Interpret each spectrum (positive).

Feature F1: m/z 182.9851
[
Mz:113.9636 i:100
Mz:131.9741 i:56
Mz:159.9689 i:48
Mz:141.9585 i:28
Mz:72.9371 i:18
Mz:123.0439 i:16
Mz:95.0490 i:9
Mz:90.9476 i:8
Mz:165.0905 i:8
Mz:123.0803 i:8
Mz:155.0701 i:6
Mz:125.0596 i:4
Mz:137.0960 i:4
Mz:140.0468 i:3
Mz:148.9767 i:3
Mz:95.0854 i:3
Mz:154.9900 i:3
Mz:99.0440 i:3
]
Probably not a sample metabolite as such: iron adduct ion, FeC5H7N2O2+. A better scan would help confirm this. Retention time: 0.9 min.

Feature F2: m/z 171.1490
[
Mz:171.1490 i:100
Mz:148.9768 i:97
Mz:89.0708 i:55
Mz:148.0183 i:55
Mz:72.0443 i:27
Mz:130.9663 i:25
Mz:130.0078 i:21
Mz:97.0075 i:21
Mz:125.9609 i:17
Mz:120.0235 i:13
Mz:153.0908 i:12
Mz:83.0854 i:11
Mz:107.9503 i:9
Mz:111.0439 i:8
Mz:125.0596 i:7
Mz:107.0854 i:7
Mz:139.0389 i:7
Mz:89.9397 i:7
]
Best ion formula, uncertain: C9H19N2O+. A better scan would help confirm this. Some main peaks are unassigned, so the spectrum may be mixed. Retention time: 0.9 min.

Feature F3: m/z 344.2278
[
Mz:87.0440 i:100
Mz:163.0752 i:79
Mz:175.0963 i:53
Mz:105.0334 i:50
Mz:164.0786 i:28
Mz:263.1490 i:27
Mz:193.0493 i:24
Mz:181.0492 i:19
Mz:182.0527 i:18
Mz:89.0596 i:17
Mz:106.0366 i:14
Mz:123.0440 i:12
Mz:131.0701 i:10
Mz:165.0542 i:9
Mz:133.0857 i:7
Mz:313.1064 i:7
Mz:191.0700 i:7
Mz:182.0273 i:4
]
Likely heptaethylene glycol, OCCOCCOCCOCCOCCOCCOCCO (C14H30O8, [M+NH4]+). Retention time: 0.9 min.
Possible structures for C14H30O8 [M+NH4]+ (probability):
  heptaethylene glycol, OCCOCCOCCOCCOCCOCCOCCO (77%)
  none of these (23%)
Peak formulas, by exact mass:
  87.0440: C4H7O2+
  89.0596: C4H9O2+ (*CCOCCO)
  105.0334: C7H5O+
  123.0440: C7H7O2+
  131.0701: C6H11O3+
  133.0857: C6H13O3+ (*CCOCCOCCO)
  163.0752: C10H11O2+ (C4H23NO6 lost)
  165.0542: C9H9O3+ (C5H25NO5 lost)
  175.0963: C8H15O4+ (C6H19NO4 lost)
  263.1490: C12H23O6+ (C2H11NO2 lost)

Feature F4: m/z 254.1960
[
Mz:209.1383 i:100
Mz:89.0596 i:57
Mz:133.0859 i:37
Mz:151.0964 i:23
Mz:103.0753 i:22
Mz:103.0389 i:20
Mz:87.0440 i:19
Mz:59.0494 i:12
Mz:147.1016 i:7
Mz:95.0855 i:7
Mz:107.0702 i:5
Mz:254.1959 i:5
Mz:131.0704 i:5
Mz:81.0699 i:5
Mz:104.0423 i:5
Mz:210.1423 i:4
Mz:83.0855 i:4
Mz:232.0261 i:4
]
Likely formula C11H24O5 ([M+NH4]+, ion C11H28NO5+). Class: Organooxygen compounds. Retention time: 0.9 min.
Peak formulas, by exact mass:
  59.0494: C3H7O+ (C8H21NO4 lost)
  81.0699: C6H9+ (C5H19NO5 lost)
  83.0855: C6H11+ (C5H17NO5 lost)
  87.0440: C4H7O2+ (C7H21NO3 lost)
  89.0596: C4H9O2+ (C7H19NO3 lost)
  95.0855: C7H11+ (C4H17NO5 lost)
  103.0389: C4H7O3+ (C7H21NO2 lost)
  103.0753: C5H11O2+ (C6H17NO3 lost)
  107.0702: C4H11O3+ (C7H17NO2 lost)
  131.0704: C6H11O3+ (C5H17NO2 lost)
  133.0859: C6H13O3+ (C5H15NO2 lost)
  151.0964: C6H15O4+ (C5H13NO lost)
  209.1383: C9H21O5+ (C2H7N lost)
  254.1959: C11H28NO5+ (precursor)

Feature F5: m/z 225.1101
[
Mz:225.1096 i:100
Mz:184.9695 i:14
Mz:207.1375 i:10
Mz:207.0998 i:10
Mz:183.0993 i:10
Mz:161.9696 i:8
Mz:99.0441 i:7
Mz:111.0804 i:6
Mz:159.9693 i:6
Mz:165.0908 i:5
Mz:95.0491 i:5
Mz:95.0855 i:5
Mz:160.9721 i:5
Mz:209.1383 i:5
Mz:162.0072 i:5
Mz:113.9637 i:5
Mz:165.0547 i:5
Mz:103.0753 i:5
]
Best ion formula, uncertain: C10H18NaO4+. A better scan would help confirm this. Retention time: 0.9 min.
Peak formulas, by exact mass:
  95.0491: C6H7O+ (C4H11NaO3 lost)
  95.0855: C7H11+ (C3H7NaO4 lost)
  99.0441: C5H7O2+ (C5H11NaO2 lost)
  103.0753: C5H11O2+ (C5H7NaO2 lost)
  111.0804: C7H11O+ (C3H7NaO3 lost)
  165.0908: C10H13O2+ (H5NaO2 lost)
  183.0993: C8H16NaO3+ (C2H2O lost)
  207.0998: C10H16NaO3+ (H2O lost)
  225.1096: C10H18NaO4+ (precursor)

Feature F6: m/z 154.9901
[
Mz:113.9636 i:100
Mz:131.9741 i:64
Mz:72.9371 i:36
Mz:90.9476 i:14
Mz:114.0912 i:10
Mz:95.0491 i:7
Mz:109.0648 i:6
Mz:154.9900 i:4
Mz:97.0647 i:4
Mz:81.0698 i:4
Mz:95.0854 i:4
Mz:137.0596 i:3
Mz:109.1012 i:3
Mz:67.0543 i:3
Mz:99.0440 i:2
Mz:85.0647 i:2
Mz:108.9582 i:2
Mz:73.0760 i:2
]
Likely inorganic or metal-containing ion. Retention time: 0.9 min.

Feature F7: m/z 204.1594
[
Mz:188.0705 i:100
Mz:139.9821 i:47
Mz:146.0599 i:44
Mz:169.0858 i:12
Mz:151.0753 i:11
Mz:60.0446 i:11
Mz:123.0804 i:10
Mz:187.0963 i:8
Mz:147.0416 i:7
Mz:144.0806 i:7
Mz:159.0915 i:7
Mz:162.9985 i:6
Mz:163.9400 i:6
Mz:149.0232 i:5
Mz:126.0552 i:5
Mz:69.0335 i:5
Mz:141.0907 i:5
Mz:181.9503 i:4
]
Best ion formula, uncertain: C10H22NO3+. A better scan would help confirm this. Some main peaks are unassigned, so the spectrum may be mixed. Retention time: 0.9 min.

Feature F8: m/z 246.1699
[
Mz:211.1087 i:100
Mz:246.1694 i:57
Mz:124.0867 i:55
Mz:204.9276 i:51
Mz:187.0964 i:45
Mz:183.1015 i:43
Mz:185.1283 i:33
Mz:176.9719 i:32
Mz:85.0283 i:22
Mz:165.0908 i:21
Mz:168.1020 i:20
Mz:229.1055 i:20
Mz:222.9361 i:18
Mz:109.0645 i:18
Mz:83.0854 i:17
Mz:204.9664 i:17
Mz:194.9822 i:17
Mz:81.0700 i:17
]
Best ion formula, uncertain: C12H24NO4+. Retention time: 1.0 min.

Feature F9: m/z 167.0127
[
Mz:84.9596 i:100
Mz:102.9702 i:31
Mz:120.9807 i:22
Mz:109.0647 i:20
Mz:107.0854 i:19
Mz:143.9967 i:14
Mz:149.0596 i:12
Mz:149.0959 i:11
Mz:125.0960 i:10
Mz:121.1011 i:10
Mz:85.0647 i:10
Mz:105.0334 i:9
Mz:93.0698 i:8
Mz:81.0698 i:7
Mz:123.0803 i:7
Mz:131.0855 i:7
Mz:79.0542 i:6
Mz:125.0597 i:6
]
Probably not a sample metabolite as such: calcium adduct ion, CaC5H7N2O2+. Retention time: 1.0 min.

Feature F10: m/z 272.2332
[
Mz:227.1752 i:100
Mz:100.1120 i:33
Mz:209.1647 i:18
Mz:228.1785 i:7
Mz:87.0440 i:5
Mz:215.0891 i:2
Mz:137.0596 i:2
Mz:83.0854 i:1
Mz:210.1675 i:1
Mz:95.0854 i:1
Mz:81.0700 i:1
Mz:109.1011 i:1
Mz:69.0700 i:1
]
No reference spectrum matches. Tentative formulas, best first: C14H30N3O2+, score 0.80. If right, neutral C14H29N3O2, [M+H]+. Under C14H30N3O2+: fragments: 227.1752 C12H23N2O2+, 209.1647 C12H21N2O+, 100.1120 C6H14N+, 87.0440 C4H7O2+. Neutral losses: C2H7N to 227.1752. Retention time: 1.0 min.

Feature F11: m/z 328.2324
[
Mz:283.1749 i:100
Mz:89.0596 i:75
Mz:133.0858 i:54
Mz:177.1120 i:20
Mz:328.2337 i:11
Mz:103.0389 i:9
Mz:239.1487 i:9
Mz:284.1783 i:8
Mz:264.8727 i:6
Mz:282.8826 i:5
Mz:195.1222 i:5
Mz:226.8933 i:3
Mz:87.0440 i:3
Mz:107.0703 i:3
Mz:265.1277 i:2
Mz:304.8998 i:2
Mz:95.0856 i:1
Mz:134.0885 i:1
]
Tentatively CCOCCOCCOCCOCCOCCOCCO (C14H30O7, [M+NH4]+). Retention time: 1.0 min.
Possible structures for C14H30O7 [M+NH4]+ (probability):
  CCOCCOCCOCCOCCOCCOCCO (62%)
  none of these (38%)
Peak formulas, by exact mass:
  89.0596: C4H9O2+
  103.0389: C4H7O3+
  133.0858: C6H13O3+ (C8H21NO4 lost)
  177.1120: C8H17O4+ (C6H17NO3 lost)
  195.1222: C8H19O5+ (C6H15NO2 lost)
  239.1487: C10H23O6+ (C4H11NO lost)
  283.1749: C12H27O7+ (C2H7N lost)
  328.2337: C14H34NO7+ (precursor)

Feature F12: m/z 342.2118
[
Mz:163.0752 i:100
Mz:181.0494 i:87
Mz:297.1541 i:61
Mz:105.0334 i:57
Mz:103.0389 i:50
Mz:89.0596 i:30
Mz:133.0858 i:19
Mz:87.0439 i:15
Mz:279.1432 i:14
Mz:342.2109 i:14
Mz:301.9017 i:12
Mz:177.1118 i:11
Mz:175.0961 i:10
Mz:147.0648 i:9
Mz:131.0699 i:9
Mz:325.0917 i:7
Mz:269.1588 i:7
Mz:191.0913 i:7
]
Likely formula C14H28O8 ([M+NH4]+, ion C14H32NO8+). Retention time: 1.0 min.
Possible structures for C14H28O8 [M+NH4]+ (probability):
  CCOC(=O)COCCOCCOCCOCCOCCO (12%)
  none of these (88%)
Peak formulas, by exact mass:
  87.0439: C4H7O2+
  89.0596: C4H9O2+
  103.0389: C4H7O3+
  105.0334: C7H5O+
  131.0699: C6H11O3+
  133.0858: C6H13O3+
  147.0648: C6H11O4+ (C8H21NO4 lost)
  163.0752: C10H11O2+ (C4H21NO6 lost)
  175.0961: C8H15O4+ (C6H17NO4 lost)
  177.1118: C8H17O4+ (C6H15NO4 lost)
  181.0494: C9H9O4+ (C5H23NO4 lost)
  269.1588: C11H25O7+ (C3H7NO lost)
  279.1432: C12H23O7+ (C2H9NO lost)
  297.1541: C12H25O8+ (C2H7N lost)
  342.2109: C14H32NO8+ (precursor)

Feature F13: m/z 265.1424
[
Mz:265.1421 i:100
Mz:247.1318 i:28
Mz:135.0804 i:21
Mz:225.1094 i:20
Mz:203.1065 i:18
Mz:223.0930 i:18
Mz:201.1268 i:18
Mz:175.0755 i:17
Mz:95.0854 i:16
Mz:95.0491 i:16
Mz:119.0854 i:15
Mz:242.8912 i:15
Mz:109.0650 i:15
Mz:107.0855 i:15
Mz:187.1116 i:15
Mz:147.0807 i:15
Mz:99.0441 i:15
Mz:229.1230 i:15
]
Likely formula C15H20O4 ([M+H]+, ion C15H21O4+). Retention time: 1.0 min.
Peak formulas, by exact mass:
  95.0491: C6H7O+ (C9H14O3 lost)
  95.0854: C7H11+ (C8H10O4 lost)
  99.0441: C5H7O2+ (C10H14O2 lost)
  107.0855: C8H11+ (C7H10O4 lost)
  109.0650: C7H9O+ (C8H12O3 lost)
  119.0854: C9H11+ (C6H10O4 lost)
  135.0804: C9H11O+ (C6H10O3 lost)
  147.0807: C10H11O+ (C5H10O3 lost)
  175.0755: C11H11O2+ (C4H10O2 lost)
  187.1116: C13H15O+ (C2H6O3 lost)
  201.1268: C14H17O+ (CH2O2 + H2O lost)
  203.1065: C13H15O2+ (C2H6O2 lost)
  229.1230: C15H17O2+ (2 H2O lost)
  247.1318: C15H19O3+ (H2O lost)
  265.1421: C15H21O4+ (precursor)

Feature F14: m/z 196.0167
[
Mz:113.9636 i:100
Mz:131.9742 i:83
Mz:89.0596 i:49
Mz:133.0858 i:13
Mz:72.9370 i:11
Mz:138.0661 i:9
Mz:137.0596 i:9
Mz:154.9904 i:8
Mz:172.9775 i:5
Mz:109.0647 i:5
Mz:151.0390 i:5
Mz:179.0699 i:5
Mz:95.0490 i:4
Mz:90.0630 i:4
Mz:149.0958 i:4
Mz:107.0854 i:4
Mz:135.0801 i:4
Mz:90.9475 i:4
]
Probably not a sample metabolite as such: iron adduct ion, FeC6H10N3O+. Retention time: 1.0 min.

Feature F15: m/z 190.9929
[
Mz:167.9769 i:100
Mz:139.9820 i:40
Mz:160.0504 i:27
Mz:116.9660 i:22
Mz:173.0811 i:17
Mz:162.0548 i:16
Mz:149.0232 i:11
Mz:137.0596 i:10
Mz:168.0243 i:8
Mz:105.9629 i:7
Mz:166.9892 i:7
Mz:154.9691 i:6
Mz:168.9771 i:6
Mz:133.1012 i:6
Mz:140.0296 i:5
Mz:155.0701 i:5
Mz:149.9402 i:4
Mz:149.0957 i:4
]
Likely inorganic or metal-containing ion. Retention time: 1.0 min.

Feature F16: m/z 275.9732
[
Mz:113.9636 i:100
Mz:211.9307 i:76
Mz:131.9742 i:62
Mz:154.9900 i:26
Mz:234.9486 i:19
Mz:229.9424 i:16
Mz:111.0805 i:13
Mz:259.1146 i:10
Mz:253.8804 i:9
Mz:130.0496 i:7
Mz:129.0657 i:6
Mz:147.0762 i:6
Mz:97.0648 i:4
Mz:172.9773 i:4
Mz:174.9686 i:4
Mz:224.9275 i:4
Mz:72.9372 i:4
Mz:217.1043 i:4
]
Likely inorganic or metal-containing ion. Retention time: 1.0 min.

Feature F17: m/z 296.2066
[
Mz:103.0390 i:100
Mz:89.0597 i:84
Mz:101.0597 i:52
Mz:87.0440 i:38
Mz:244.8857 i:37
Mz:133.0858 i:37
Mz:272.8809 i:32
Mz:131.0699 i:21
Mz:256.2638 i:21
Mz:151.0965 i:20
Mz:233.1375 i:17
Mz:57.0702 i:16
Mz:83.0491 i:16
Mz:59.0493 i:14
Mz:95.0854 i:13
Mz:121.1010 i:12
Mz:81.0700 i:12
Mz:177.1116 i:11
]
Best ion formula, uncertain: C13H30NO6+. Retention time: 1.0 min.
Peak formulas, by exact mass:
  57.0702: C4H9+
  59.0493: C3H7O+
  81.0700: C6H9+
  83.0491: C5H7O+
  87.0440: C4H7O2+
  89.0597: C4H9O2+
  95.0854: C7H11+
  101.0597: C5H9O2+ (C8H21NO4 lost)
  103.0390: C4H7O3+ (C9H23NO3 lost)
  121.1010: C9H13+ (C4H17NO6 lost)
  131.0699: C6H11O3+ (C7H19NO3 lost)
  133.0858: C6H13O3+ (C7H17NO3 lost)
  151.0965: C6H15O4+ (C7H15NO2 lost)
  177.1116: C8H17O4+ (C5H13NO2 lost)
  233.1375: C11H21O5+ (C2H9NO lost)

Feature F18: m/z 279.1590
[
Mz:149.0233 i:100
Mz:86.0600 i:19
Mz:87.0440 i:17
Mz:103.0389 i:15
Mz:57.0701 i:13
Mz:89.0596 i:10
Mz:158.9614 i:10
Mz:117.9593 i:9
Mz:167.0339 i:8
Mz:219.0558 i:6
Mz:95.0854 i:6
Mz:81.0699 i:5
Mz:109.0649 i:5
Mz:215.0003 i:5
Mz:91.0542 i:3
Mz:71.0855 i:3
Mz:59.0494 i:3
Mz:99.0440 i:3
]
Likely formula C16H22O4 ([M+H]+, ion C16H23O4+). Retention time: 1.0 min.
Possible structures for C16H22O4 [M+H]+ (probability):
  Octyl hydrogen phthalate, CCCCCCCCOC(=O)c1ccccc1C(=O)O (21%)
  Diisobutyl phthalate, CC(C)COC(=O)c1ccccc1C(=O)OCC(C)C (7%)
  MEHP, CCCCC(CC)COC(=O)c1ccccc1C(=O)O (6%)
  none of these (66%)
Peak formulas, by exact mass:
  57.0701: C4H9+
  81.0699: C6H9+ (C10H14O4 lost)
  87.0440: C4H7O2+ (C12H16O2 lost)
  95.0854: C7H11+ (C9H12O4 lost)
  103.0389: C4H7O3+ (C12H16O lost)
  109.0649: C7H9O+ (C9H14O3 lost)
  149.0233: C8H5O3+ (C8H18O lost)
  167.0339: C8H7O4+ (C8H16 lost)

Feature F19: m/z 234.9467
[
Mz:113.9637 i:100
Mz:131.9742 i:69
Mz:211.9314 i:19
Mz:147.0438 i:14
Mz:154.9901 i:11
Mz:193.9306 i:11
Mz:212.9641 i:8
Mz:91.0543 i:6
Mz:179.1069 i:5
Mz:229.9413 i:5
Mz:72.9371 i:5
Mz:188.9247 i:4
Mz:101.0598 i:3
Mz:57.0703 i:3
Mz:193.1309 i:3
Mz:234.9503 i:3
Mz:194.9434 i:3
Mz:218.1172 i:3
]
Probably not a sample metabolite as such: iron adduct ion, FeC4H7N2O4S+. Retention time: 1.1 min.

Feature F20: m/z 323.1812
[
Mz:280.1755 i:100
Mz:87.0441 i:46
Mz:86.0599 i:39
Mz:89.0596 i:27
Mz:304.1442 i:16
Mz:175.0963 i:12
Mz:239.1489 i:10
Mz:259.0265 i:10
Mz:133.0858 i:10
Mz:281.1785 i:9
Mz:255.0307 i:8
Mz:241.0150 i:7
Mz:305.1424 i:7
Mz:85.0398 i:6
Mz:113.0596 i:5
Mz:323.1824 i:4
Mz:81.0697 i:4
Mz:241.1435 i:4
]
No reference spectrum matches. Tentative formulas, best first: C13H27N2O7+, score 0.26. Neutral losses: HNCO to 280.1755. By mass alone: 133.0858 C6H13O3+, 113.0596 C6H9O2+, 89.0596 C4H9O2+, 87.0441 C4H7O2+, 86.0599 C4H8NO+, 85.0398 C3H5N2O+. Possible markers: 89.0596 (polyethylene glycol unit). Retention time: 1.1 min.

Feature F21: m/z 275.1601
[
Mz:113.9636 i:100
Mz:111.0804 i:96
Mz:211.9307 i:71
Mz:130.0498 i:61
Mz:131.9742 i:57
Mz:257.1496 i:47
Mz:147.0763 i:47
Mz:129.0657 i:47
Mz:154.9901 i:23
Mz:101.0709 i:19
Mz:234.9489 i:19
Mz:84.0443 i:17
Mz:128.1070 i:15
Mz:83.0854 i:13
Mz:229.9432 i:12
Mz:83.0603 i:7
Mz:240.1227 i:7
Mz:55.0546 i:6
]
Likely formula C12H22N2O5 ([M+H]+, ion C12H23N2O5+). Class: Carboxylic acids and derivatives. Retention time: 1.1 min.
Possible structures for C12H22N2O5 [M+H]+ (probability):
  N(2)-(3-hydroxy-3-methylhexanoyl)-glutamine, CCCC(C)(O)CC(=O)NC(CCC(N)=O)C(=O)O (10%)
  5-amino-2-(3-hydroxyheptanoylamino)-5-oxopentanoic acid, CCCCC(O)CC(=O)NC(CCC(N)=O)C(=O)O (in silico) (3%)
  none of these (87%)
Peak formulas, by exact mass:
  55.0546: C4H7+
  83.0603: C4H7N2+ (C8H16O5 lost)
  83.0854: C6H11+ (C6H12N2O5 lost)
  84.0443: C4H6NO+ (C8H17NO4 lost)
  101.0709: C4H9N2O+ (C8H14O4 lost)
  111.0804: C7H11O+ (C5H12N2O4 lost)
  128.1070: C7H14NO+ (C5H9NO4 lost)
  129.0657: C5H9N2O2+ (C7H14O3 lost)
  130.0498: C5H8NO3+ (C7H15NO2 lost)
  147.0763: C5H11N2O3+ (C7H12O2 lost)
  240.1227: C12H18NO4+ (H2O + NH3 lost)
  257.1496: C12H21N2O4+ (H2O lost)

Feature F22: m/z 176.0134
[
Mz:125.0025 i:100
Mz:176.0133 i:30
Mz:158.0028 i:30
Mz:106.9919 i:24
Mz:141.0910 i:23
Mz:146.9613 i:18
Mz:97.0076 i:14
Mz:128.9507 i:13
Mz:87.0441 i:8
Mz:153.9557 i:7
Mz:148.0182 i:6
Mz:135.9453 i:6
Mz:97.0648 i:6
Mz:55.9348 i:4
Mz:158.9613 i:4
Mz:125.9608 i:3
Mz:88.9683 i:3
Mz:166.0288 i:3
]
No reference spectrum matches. No confident formula. Neutral losses: H2O to 158.0028. Retention time: 1.1 min.

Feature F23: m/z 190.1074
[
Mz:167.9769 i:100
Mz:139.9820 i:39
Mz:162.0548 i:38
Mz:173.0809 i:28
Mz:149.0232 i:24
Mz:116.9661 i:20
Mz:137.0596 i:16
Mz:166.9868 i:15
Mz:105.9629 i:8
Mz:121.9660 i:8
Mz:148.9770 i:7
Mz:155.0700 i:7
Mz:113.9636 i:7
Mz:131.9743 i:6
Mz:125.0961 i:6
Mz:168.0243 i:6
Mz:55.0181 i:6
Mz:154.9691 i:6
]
Likely formula C8H12O4 ([M+NH4]+, ion C8H16NO4+). Some main peaks are unassigned, so the spectrum may be mixed. Retention time: 1.1 min.

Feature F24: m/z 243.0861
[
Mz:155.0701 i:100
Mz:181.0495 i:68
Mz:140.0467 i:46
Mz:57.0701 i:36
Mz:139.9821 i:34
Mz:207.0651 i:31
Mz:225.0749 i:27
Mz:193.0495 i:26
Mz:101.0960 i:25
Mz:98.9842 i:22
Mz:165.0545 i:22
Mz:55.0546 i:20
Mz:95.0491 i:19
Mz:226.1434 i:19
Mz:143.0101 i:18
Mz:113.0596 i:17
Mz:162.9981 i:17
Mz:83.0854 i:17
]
Tentatively 2,3-dihydroxy-1-(4-hydroxy-3,5-dimethoxyphenyl)propan-1-one, COc1cc(C(=O)C(O)CO)cc(OC)c1O (C11H14O6, [M+H]+). Retention time: 1.1 min.
Possible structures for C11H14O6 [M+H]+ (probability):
  2,3-dihydroxy-1-(4-hydroxy-3,5-dimethoxyphenyl)propan-1-one, COc1cc(C(=O)C(O)CO)cc(OC)c1O (57%)
  methyl 2-hydroxy-2-(4-hydroxy-3,5-dimethoxyphenyl)acetate, COC(=O)C(O)c1cc(OC)c(O)c(OC)c1 (4%)
  none of these (39%)
Peak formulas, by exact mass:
  55.0546: C4H7+ (C7H8O6 lost)
  57.0701: C4H9+ (C7H6O6 lost)
  83.0854: C6H11+ (C5H4O6 lost)
  95.0491: C6H7O+ (C5H8O5 lost)
  113.0596: C6H9O2+ (C5H6O4 lost)
  140.0467: C7H8O3+•
  155.0701: C8H11O3+ (C3H4O3 lost)
  165.0545: C9H9O3+ (C2H6O3 lost)
  181.0495: C9H9O4+ (C2H6O2 lost)
  193.0495: C10H9O4+ (CH6O2 lost)
  207.0651: C11H11O4+ (2 H2O lost)
  225.0749: C11H13O5+ (H2O lost)

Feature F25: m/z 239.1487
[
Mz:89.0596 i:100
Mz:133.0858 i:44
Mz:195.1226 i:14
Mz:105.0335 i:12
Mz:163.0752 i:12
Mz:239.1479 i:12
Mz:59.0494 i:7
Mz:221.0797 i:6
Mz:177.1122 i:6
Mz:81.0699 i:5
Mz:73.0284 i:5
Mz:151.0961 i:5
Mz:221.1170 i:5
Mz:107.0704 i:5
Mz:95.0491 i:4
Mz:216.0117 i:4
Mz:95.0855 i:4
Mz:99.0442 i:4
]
[M+H]+ of C10H22O6; probably pentaethylene glycol, OCCOCCOCCOCCOCCO or a near isomer. Retention time: 1.1 min.
Possible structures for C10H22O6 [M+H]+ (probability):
  pentaethylene glycol, OCCOCCOCCOCCOCCO (39%)
  none of these (61%)
Peak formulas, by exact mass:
  59.0494: C3H7O+ (C7H16O5 lost)
  73.0284: C3H5O2+ (C7H18O4 lost)
  81.0699: C6H9+ (C4H14O6 lost)
  89.0596: C4H9O2+ (C6H14O4 lost)
  95.0491: C6H7O+ (C4H16O5 lost)
  105.0335: C7H5O+ (C3H18O5 lost)
  107.0704: C4H11O3+ (C6H12O3 lost)
  133.0858: C6H13O3+ (C4H10O3 lost)
  151.0961: C6H15O4+ (C4H8O2 lost)
  177.1122: C8H17O4+ (C2H6O2 lost)
  195.1226: C8H19O5+ (C2H4O lost)
  239.1479: C10H23O6+ (precursor)

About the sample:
Source given for the study: built environment
MS platform: Q Exactive
Study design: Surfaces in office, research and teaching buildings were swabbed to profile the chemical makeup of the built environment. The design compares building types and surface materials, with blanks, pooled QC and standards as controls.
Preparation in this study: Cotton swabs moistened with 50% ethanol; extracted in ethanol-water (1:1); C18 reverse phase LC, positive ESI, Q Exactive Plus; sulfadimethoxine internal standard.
Run details: extract: 50% ethanol; setting: research building; surface location: floor_lab; method: C18 positive ESI Q Exactive Plus; material: concrete surface swab
Dataset: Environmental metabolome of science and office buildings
